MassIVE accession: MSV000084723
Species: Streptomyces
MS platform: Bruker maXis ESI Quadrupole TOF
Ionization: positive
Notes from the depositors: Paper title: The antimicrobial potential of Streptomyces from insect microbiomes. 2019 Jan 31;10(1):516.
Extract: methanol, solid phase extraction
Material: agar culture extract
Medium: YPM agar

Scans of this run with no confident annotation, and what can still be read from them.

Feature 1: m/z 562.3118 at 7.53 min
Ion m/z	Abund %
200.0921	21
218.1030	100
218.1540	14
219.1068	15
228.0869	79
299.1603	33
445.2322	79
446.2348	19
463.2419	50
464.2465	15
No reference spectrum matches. Formula candidates: C27H49NO9P+ 0.21.

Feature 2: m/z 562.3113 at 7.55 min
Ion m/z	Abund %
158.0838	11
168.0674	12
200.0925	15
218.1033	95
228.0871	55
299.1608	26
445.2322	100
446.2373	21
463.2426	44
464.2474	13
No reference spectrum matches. Formula candidates: C27H49NO9P+ 0.18.

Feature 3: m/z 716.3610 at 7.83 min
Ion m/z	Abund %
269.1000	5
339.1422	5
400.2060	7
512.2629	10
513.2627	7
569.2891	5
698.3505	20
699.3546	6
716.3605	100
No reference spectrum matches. Formula candidates: C45H50NO7+ 0.22; C36H55NNaO12+ 0.15. Mass differences fit H2O to 698.3505.

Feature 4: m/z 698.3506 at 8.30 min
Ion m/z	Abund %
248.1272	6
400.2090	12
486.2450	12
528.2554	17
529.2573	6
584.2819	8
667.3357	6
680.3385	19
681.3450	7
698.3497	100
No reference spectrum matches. Formula candidates: C38H52NO11+ 0.71; C45H48NO6+ 0.15. If right, neutral C38H51NO11, [M+H]+. Assuming C38H52NO11+: peaks explained: 680.3385 C38H50NO10+, 584.2819 C32H42NO9+, 528.2554 C29H38NO8+, 486.2450 C27H36NO7+, 248.1272 C14H18NO3+.

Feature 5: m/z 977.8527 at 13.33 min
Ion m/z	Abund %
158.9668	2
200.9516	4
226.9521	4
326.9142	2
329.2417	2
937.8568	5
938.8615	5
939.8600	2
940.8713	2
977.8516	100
Reads as siloxane background ion. A better scan would help confirm this.

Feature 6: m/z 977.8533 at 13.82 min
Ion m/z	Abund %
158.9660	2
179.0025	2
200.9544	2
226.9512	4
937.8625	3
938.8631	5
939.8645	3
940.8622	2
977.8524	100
Reads as siloxane background ion. A better scan would help confirm this.

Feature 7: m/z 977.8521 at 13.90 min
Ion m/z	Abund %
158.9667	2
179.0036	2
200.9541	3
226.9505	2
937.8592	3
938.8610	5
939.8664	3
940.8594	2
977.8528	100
Reads as siloxane background ion. A better scan would help confirm this.

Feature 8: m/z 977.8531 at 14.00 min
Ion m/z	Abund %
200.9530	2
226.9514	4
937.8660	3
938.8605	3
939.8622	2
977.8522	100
Reads as siloxane background ion. A better scan would help confirm this.

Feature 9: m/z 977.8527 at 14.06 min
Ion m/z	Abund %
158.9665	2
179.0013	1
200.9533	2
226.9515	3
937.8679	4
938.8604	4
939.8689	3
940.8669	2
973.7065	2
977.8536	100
Reads as siloxane background ion. A better scan would help confirm this.

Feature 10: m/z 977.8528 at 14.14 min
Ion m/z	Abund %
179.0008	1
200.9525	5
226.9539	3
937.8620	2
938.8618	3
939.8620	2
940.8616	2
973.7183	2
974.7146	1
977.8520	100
Reads as siloxane background ion. A better scan would help confirm this.

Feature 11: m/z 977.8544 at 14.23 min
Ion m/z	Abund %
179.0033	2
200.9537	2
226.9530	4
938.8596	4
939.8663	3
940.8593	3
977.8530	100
Reads as siloxane background ion. A better scan would help confirm this.

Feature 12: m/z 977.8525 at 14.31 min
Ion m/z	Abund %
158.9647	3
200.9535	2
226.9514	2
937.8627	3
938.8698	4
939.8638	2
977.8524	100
Reads as siloxane background ion. A better scan would help confirm this.

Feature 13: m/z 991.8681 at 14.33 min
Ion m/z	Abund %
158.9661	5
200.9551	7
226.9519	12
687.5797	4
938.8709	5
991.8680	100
Reads as siloxane background ion. A better scan would help confirm this.

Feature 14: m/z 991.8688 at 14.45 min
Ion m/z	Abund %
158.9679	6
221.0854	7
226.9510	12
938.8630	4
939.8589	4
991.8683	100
Reads as siloxane background ion. A better scan would help confirm this.

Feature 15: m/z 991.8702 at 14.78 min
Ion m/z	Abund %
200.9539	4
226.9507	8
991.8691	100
Reads as siloxane background ion. A better scan would help confirm this.
